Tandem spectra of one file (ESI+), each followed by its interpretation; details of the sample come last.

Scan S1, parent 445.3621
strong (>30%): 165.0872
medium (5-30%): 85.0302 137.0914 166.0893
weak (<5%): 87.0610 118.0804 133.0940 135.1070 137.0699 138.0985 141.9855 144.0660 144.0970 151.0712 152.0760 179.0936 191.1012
Formula candidates: C24H49N2O5+, score 0.31. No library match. Retention 6.7 min.

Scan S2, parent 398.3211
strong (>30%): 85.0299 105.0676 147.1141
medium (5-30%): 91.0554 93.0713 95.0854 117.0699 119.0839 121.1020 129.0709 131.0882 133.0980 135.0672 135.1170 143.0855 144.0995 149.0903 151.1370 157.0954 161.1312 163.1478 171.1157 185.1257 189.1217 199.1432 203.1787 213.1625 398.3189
Low-mass fragments fit 163.1478 C12H19+, 143.0855 C11H11+, 135.1170 C10H15+, 121.1020 C9H13+, 117.0699 C9H9+, 95.0854 C7H11+. No formula scored well. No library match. Retention 7.8 min.

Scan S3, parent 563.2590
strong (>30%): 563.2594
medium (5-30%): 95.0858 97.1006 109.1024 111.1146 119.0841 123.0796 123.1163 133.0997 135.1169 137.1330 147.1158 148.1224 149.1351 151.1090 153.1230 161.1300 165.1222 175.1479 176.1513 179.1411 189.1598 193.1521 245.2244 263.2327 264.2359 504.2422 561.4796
Low-mass fragments fit 165.1222 C6H17N2O3+, 137.1330 C10H17+, 135.1169 C10H15+, 123.1163 C9H15+, 97.1006 C7H13+, 95.0858 C7H11+. No formula scored well. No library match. Retention 8.3 min.

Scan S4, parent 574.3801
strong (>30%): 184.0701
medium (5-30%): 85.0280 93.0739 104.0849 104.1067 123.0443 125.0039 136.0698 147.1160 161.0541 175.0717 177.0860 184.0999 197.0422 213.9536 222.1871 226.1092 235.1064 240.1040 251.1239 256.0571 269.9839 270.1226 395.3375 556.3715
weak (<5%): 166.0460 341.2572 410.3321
Low-mass fragments fit 147.1160 C11H15+, 104.1067 C5H14NO+, 85.0280 C4H5O2+. Possible markers: 104.1067 (choline). No formula scored well. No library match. Retention 7.3 min.

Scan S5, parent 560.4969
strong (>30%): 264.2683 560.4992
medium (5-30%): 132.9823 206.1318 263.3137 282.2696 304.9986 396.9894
Probably Cer 34:1;O2, C34H67NO3, as [M+Na]+. This scan alone may not settle the call. (p = 0.74). Retention 12.0 min.
Peak assignments: 264.2683: C18H34N+; 560.4992: C34H67NNaO3+ precursor

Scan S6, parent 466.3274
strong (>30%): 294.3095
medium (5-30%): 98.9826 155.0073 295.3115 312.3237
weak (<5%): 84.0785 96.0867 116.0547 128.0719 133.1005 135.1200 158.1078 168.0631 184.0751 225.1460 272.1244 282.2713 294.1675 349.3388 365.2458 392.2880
Composition C23H49NO6P+; not identified further. This scan alone may not settle the call. Retention 7.4 min.

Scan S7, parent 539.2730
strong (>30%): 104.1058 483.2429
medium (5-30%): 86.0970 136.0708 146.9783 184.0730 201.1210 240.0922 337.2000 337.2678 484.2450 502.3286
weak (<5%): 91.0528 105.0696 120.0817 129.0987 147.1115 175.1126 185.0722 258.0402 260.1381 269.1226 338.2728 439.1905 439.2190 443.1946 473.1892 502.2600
Low-mass fragments fit 104.1058 C5H14NO+, 86.0970 C5H12N+. Possible markers: 104.1058 (choline). No formula scored well. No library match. Retention 6.4 min.

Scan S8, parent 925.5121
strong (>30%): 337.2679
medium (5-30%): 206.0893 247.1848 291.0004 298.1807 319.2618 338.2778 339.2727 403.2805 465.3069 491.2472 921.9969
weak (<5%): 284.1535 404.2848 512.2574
Ion formula probably C45H83O15P2+. This scan alone may not settle the call. Retention 8.1 min.

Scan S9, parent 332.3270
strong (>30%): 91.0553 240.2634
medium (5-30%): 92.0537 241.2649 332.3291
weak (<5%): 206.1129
Neutral losses: C3H9NO2 to 241.2649. Low-mass fragments fit 91.0553 C7H7+. Possible markers: 91.0553 (benzyl or tropylium). No formula scored well. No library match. Retention 10.2 min.

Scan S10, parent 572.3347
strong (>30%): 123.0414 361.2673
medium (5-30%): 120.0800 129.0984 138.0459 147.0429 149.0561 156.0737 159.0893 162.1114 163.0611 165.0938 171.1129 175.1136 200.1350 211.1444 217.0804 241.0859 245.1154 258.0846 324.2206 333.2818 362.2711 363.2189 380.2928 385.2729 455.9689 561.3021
Low-mass fragments fit 120.0800 C8H10N+. Possible markers: 120.0800 (phenylalanine immonium). No formula scored well. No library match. Retention 6.4 min.

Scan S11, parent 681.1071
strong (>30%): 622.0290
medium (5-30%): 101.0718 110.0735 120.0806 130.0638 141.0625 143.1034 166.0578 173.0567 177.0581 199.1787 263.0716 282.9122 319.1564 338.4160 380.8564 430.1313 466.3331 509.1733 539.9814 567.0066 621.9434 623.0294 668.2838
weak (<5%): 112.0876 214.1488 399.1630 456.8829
Low-mass fragments fit 120.0806 C8H10N+, 101.0718 C4H9N2O+. No formula scored well. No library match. Retention 13.8 min.

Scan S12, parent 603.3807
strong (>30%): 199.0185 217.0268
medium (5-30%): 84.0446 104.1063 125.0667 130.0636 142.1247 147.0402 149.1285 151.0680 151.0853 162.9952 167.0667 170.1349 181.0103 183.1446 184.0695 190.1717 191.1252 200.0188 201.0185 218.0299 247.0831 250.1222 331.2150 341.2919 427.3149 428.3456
Ion formula probably C33H56NaO8+. This scan alone may not settle the call. Retention 6.8 min.

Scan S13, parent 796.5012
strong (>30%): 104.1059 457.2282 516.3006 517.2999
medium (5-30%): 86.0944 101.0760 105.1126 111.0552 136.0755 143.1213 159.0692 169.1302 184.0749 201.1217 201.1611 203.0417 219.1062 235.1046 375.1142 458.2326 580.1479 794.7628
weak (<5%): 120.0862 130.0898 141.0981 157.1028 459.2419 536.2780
Low-mass fragments fit 111.0552 C5H7N2O+, 105.1126 C3H13N4+, 104.1059 C5H14NO+. Possible markers: 104.1059 (choline). No formula scored well. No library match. Retention 6.3 min.

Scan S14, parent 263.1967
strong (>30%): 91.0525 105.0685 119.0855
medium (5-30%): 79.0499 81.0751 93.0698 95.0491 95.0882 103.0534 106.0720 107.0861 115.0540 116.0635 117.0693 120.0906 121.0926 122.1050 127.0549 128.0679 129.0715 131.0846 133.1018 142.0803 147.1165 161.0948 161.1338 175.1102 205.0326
Ion formula probably C13H23N6+. This spectrum alone may not be enough to confirm it. (p = 0.62). Retention 6.2 min.
Peak assignments: 93.0698: C7H9+; 103.0534: C8H7+; 105.0685: C8H9+; 107.0861: C8H11+; 115.0540: C9H7+; 117.0693: C9H9+; 119.0855: C9H11+

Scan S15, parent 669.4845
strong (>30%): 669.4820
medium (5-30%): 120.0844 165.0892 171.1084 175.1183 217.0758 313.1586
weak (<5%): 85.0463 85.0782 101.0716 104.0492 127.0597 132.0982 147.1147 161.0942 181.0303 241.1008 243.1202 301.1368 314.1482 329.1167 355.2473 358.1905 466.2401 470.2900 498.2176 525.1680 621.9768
Low-mass fragments fit 104.0492 C7H6N+, 101.0716 C4H9N2O+. No formula scored well. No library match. Retention 6.2 min.

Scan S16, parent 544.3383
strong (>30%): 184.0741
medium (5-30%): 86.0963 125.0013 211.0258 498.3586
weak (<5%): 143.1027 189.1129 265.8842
Likely formula C28H50NO7P ([M+H]+, ion C28H51NO7P+). Class: Glycerophospholipids. (p = 0.95). Retention 13.3 min.
Peak assignments: 86.0963: C5H12N+; 189.1129: C9H17O4+

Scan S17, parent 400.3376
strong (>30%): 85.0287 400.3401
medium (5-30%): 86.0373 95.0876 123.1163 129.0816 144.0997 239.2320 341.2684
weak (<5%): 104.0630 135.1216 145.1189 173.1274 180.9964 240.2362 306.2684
Low-mass fragments fit 123.1163 C9H15+, 85.0287 C4H5O2+. No formula scored well. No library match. Retention 8.7 min.

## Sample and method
Organism: Mus musculus
Mass spectrometer: maXis
Background: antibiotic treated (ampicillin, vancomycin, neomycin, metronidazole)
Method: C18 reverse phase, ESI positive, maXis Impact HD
Extract: methanol-water (7:3)
Treatment: gavage of phenylalanocholic, leucocholic and tyrosocholic acid mix
Health: healthy
Material: ileum
Title: Antibiotic Mice All Tissue
